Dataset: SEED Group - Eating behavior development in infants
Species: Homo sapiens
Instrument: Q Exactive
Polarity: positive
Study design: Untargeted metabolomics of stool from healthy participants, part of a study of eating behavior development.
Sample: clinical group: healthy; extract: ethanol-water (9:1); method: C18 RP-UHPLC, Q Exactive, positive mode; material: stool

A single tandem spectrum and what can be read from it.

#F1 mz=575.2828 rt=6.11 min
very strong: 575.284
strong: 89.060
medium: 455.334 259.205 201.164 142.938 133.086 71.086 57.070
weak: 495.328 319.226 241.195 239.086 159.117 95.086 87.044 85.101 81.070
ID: Mass differences fit SO3 to 495.328. By mass alone: 159.117 C12H15+, 95.086 C7H11+, 89.060 C4H9O2+, 87.044 C4H7O2+, 85.101 C6H13+, 81.070 C6H9+, 71.086 C5H11+, 57.070 C4H9+.
